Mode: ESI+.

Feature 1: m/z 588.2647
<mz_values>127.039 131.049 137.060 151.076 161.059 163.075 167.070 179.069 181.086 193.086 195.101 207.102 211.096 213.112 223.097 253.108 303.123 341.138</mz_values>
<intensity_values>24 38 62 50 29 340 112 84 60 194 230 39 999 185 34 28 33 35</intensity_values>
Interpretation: Tentatively COc1cc(C(O)C(CO)Oc2c(OC)cc(CCCO)cc2OC)ccc1OC1OC(CO)C(O)C(O)C1O or a related isomer (C27H38O13, [M+NH4]+). Likely class: Lignan glycosides. Confidence 0.51. RT 4.3 min.
Annotated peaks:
  m/z 213.112 C11H17O4+
  m/z 211.096 C11H15O4+
  m/z 195.101 C11H15O3+
  m/z 193.086 C11H13O3+
  m/z 181.086 C10H13O3+
  m/z 167.070 C9H11O3+
  m/z 163.075 C10H11O2+
  m/z 151.076 C9H11O2+
  m/z 137.060 C8H9O2+

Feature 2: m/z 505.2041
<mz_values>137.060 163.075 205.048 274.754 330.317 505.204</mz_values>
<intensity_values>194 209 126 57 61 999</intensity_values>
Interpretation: Tentative composition C24H34NaO10+. Confidence 0.89. RT 4.3 min.
Annotated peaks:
  m/z 505.204 C24H34NaO10+ precursor
  m/z 205.048 C9H10NaO4+
  m/z 163.075 C10H11O2+
  m/z 137.060 C8H9O2+
Ranked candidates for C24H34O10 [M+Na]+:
  7% COc1cc(CCC(CC(O)C(CO)Cc2cc(OC)c(O)c(OCO)c2)OCO)ccc1O
  6% COc1cc(CCC(CC(O)C(CO)Cc2cc(OC)c(O)c(OC)c2O)OCO)ccc1O (in silico)
  87% other

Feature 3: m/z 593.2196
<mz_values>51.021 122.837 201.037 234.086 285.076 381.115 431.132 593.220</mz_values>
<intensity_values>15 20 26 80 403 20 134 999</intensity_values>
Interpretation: Tentative composition C27H38NaO13+. Confidence 0.51. RT 4.4 min.
Annotated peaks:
  m/z 593.220 C27H38NaO13+ precursor
  m/z 431.132 C20H24NaO9+
  m/z 285.076 C16H13O5+
  m/z 234.086 C11H15NaO4+•
  m/z 201.037 C6H10NaO6+

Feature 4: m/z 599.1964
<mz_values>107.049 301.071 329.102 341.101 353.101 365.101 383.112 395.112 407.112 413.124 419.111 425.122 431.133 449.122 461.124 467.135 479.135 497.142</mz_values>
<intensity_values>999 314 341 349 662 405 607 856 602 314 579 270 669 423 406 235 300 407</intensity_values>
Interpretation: [M+H]+ of C27H34O15, probably Phloretin + C-Hex, C-Hex, O=C(CCc1ccc(O)cc1)c1c(O)c(C2OC(CO)C(O)C(O)C2O)c(O)c(C2OC(CO)C(O)C(O)C2O)c1O. RT 4.4 min.

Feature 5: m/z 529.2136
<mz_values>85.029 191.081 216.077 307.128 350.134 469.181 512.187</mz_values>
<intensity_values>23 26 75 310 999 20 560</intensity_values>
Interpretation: Likely formula C22H29N3O11 ([M+NH4]+, ion C22H33N4O11+). Confidence 0.89. RT 4.4 min.
Annotated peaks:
  m/z 512.187 C22H30N3O11+ loss of NH3
  m/z 350.134 C13H22N2O9+•
  m/z 216.077 C11H10N3O2+

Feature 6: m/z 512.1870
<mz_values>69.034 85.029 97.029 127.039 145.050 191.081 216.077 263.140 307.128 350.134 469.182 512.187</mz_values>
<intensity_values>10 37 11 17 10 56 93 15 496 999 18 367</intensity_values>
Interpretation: Tentative composition C22H30N3O11+. Another ion of the same compound would help confirm this. Confidence 0.87. RT 4.4 min.
Annotated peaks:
  m/z 512.187 C22H30N3O11+ precursor
  m/z 350.134 C13H22N2O9+•
  m/z 216.077 C11H10N3O2+
  m/z 191.081 C10H11N2O2+

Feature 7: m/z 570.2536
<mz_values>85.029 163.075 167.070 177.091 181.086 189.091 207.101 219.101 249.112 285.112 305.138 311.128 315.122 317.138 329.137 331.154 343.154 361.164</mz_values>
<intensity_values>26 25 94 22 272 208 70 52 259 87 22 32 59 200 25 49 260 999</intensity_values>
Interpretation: Composition C27H40NO12+; not identified further. RT 4.4 min.

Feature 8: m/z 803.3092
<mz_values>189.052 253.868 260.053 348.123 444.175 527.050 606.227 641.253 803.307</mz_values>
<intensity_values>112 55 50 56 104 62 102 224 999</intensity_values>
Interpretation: Likely formula C38H52O17 ([M+Na]+, ion C38H52NaO17+). RT 4.5 min.

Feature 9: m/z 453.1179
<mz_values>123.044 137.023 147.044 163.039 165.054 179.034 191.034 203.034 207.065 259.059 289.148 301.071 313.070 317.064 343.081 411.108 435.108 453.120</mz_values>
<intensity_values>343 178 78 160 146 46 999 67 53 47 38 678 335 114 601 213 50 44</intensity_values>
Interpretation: Tentatively Cinchonain-Ib, O=C1CC(c2ccc(O)c(O)c2)c2c(cc(O)c3c2OC(c2ccc(O)c(O)c2)C(O)C3)O1 or a related isomer (C24H20O9, [M+H]+). Likely class: Flavonoids. Confidence 0.53. RT 4.5 min.
Annotated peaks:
  m/z 453.120 C24H21O9+ precursor
  m/z 435.108 C24H19O8+ loss of H2O
  m/z 411.108 C22H19O8+ loss of C2H2O
  m/z 313.070 C17H13O6+
  m/z 301.071 C16H13O6+
  m/z 207.065 C11H11O4+
  m/z 203.034 C11H7O4+
  m/z 191.034 C10H7O4+
  m/z 179.034 C9H7O4+
  m/z 165.054 C9H9O3+
  m/z 163.039 C9H7O3+
  m/z 147.044 C9H7O2+
  m/z 137.023 C7H5O3+
  m/z 123.044 C7H7O2+
Ranked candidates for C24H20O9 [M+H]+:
  45% Cinchonain-Ib, O=C1CC(c2ccc(O)c(O)c2)c2c(cc(O)c3c2OC(c2ccc(O)c(O)c2)C(O)C3)O1
  5% cinchonain Id, O=C1CC(c2ccc(O)c(O)c2)c2c(O)cc3c(c2O1)CC(O)C(c1ccc(O)c(O)c1)O3
  4% O=C1CC(c2ccc(O)c(O)c2)c2c(cc3c(c2O)CC(O)C(c2ccc(O)c(O)c2)O3)O1
  46% other

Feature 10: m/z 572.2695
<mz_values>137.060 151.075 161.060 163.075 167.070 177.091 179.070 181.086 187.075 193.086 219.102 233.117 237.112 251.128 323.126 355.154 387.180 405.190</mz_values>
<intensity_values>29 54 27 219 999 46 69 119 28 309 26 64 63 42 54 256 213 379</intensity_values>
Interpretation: Tentatively Ssioriside, COc1cc(CC(CO)C(COC2OCC(O)C(O)C2O)Cc2cc(OC)c(O)c(OC)c2)cc(OC)c1O or a related isomer (C27H38O12, [M+NH4]+). Confidence 0.69. RT 4.5 min.
Annotated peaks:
  m/z 251.128 C14H19O4+
  m/z 233.117 C14H17O3+
  m/z 193.086 C11H13O3+
  m/z 181.086 C10H13O3+
  m/z 179.070 C10H11O3+
  m/z 177.091 C11H13O2+
  m/z 167.070 C9H11O3+
  m/z 163.075 C10H11O2+
  m/z 151.075 C9H11O2+
Ranked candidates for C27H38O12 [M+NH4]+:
  69% Ssioriside, COc1cc(CC(CO)C(COC2OCC(O)C(O)C2O)Cc2cc(OC)c(O)c(OC)c2)cc(OC)c1O
  31% other

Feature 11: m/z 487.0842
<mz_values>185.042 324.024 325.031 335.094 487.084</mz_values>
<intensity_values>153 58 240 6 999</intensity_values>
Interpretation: Tentatively Hyperoside, O=c1c(OC2OC(CO)C(O)C(O)C2O)c(-c2ccc(O)c(O)c2)oc2cc(O)cc(O)c12 or a related isomer (C21H20O12, [M+Na]+). RT 4.5 min.

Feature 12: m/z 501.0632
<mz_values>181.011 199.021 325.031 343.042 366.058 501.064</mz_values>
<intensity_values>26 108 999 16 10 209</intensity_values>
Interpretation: Composition C21H18NaO13+; not identified further. RT 4.6 min.

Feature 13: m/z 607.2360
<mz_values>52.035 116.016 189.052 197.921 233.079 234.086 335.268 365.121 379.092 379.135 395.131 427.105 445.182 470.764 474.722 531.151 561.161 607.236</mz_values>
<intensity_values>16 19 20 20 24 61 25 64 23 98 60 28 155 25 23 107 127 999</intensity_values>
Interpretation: Tentative composition C28H40NaO13+. This scan alone may not settle the call. RT 4.6 min.

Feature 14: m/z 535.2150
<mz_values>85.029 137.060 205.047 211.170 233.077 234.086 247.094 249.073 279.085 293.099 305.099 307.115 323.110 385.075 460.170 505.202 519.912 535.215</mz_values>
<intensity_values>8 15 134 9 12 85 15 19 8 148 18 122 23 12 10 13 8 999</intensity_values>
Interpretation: Composition C25H36NaO11+; not identified further. Confidence 0.99. RT 4.7 min.
Annotated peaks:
  m/z 535.215 C25H36NaO11+ precursor
  m/z 385.075 C14H18NaO11+
  m/z 323.110 C14H20NaO7+
  m/z 307.115 C14H20NaO6+
  m/z 305.099 C14H18NaO6+
  m/z 279.085 C12H16NaO6+
  m/z 249.073 C11H14NaO5+
  m/z 247.094 C12H16NaO4+
  m/z 234.086 C11H15NaO4+•
  m/z 211.170 C13H23O2+
  m/z 205.047 C9H10NaO4+
  m/z 137.060 C8H9O2+
  m/z 85.029 C4H5O2+

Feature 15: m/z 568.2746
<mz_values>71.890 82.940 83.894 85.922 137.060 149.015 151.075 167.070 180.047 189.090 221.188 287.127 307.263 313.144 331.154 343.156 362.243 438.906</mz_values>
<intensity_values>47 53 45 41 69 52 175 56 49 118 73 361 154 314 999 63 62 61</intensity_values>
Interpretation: Composition C28H42NO11+; not identified further. This scan alone may not settle the call. RT 4.7 min.

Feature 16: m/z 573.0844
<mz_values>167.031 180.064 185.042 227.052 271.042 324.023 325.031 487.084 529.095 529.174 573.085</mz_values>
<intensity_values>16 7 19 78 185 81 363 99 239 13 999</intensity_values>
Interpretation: Tentatively Quercetin 3-O-malonylglucoside, O=C(O)CC(=O)OCC1OC(Oc2c(-c3ccc(O)c(O)c3)oc3cc(O)cc(O)c3c2=O)C(O)C(O)C1O or a related isomer (C24H22O15, [M+Na]+). RT 4.7 min.

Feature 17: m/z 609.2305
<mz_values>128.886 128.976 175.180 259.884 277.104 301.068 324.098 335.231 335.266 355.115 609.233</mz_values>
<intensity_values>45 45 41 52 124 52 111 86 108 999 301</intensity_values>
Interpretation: Likely formula C31H38O11 ([M+Na]+, ion C31H38NaO11+). RT 4.8 min.

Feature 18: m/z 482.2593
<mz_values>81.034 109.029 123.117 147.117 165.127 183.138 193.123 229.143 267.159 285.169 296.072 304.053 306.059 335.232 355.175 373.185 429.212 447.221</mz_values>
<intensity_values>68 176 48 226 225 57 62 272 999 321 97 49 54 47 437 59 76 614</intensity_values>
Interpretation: Tentative composition C21H40NO11+. RT 4.8 min.

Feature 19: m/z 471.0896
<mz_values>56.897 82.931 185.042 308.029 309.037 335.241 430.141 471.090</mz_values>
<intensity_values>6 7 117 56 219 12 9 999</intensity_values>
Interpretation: [M+Na]+ of C21H20O11; probably Kaempferol-3-O-glucoside, O=c1c(OC2OC(CO)C(O)C(O)C2O)c(-c2ccc(O)cc2)oc2cc(O)cc(O)c12 or a near isomer. Likely class: Flavonoids. Confidence 0.82. RT 4.8 min.
Annotated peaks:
  m/z 471.090 C21H20NaO11+ precursor
  m/z 309.037 C15H10NaO6+
  m/z 308.029 C15H9NaO6+•
  m/z 185.042 C6H10NaO5+
Ranked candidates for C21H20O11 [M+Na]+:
  82% Kaempferol-3-O-glucoside, O=c1c(OC2OC(CO)C(O)C(O)C2O)c(-c2ccc(O)cc2)oc2cc(O)cc(O)c12
  4% kaempferol 3-O-glucofuranoside, O=c1c(OC2OC(C(O)CO)C(O)C2O)c(-c2ccc(O)cc2)oc2cc(O)cc(O)c12
  14% other

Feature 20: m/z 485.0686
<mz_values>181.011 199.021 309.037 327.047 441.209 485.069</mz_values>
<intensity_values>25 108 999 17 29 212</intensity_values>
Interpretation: Composition C21H18NaO12+; not identified further. RT 4.8 min.

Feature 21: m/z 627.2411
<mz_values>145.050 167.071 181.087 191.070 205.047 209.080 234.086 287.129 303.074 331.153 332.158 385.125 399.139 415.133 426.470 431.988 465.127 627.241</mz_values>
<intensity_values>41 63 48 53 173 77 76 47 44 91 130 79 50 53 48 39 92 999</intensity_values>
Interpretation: Tentative composition C28H39N2O14+. This scan alone may not settle the call. Confidence 0.71. RT 5.0 min.
Annotated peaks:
  m/z 627.241 C28H39N2O14+ precursor
  m/z 465.127 C21H23NO11+•
  m/z 385.125 C16H21N2O9+
  m/z 303.074 C15H13NO6+•
  m/z 287.129 C17H19O4+
  m/z 205.047 C6H9N2O6+
  m/z 181.087 C10H13O3+
  m/z 167.071 C9H11O3+
  m/z 145.050 C6H9O4+

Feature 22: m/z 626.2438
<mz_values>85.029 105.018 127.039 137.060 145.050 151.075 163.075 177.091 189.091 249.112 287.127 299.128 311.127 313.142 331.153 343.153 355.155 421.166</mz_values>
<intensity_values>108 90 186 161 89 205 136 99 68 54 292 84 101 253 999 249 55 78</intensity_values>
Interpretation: Likely formula C29H36O14 ([M+NH4]+, ion C29H40NO14+). RT 5.0 min.

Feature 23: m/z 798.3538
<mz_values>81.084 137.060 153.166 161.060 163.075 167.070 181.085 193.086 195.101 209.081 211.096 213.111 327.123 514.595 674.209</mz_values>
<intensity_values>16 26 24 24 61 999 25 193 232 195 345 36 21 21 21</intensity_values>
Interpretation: Likely formula C38H52O17 ([M+NH4]+, ion C38H56NO17+). Likely class: Lignan glycosides. Confidence 0.82. RT 5.0 min.
Annotated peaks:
  m/z 211.096 C11H15O4+
  m/z 209.081 C11H13O4+
  m/z 195.101 C11H15O3+
  m/z 193.086 C11H13O3+
  m/z 167.070 C9H11O3+
  m/z 163.075 C10H11O2+

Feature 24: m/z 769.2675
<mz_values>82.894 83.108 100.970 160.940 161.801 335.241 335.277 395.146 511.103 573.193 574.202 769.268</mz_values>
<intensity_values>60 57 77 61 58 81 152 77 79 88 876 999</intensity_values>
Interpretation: Tentative composition C37H46NaO16+. Confidence 0.74. RT 5.1 min.
Annotated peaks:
  m/z 769.268 C37H46NaO16+ precursor
  m/z 574.202 C27H35NaO12+•
  m/z 395.146 C21H24NaO6+

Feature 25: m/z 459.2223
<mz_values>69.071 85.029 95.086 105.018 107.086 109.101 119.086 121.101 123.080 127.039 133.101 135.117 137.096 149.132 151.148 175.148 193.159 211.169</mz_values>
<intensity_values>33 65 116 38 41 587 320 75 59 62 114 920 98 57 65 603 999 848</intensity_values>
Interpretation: Tentatively CC1=CC(=O)CC(C)(C)C1CCC(C)OC1OC(COC(=O)CC(=O)O)C(O)C(O)C1O or a related isomer (C22H34O10, [M+H]+). Likely class: Fatty Acyls. Confidence 0.70. RT 5.1 min.
Annotated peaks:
  m/z 211.169 C13H23O2+
  m/z 193.159 C13H21O+
  m/z 175.148 C13H19+
  m/z 151.148 C11H19+
  m/z 149.132 C11H17+
  m/z 137.096 C9H13O+
  m/z 135.117 C10H15+
  m/z 133.101 C10H13+
  m/z 127.039 C6H7O3+
  m/z 123.080 C8H11O+
  m/z 121.101 C9H13+
  m/z 119.086 C9H11+
  m/z 109.101 C8H13+
  m/z 107.086 C8H11+
  m/z 95.086 C7H11+
  m/z 85.029 C4H5O2+
Ranked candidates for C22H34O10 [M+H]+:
  70% CC1=CC(=O)CC(C)(C)C1CCC(C)OC1OC(COC(=O)CC(=O)O)C(O)C(O)C1O
  30% other

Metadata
Organism or sample type: Ulmus rubra
Mass spectrometer: Orbitrap Fusion
Study design: Survey of n-butanol extracts of many plant species and tissues (leaf, stem, flower) collected from a botanical garden, analysed by LC-MS/MS for plant peptides and metabolites. Each species and tissue is mostly a single extract, so the design does not support matched comparisons.
Sample: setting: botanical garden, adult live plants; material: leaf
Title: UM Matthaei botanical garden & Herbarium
Keywords: Plant peptides
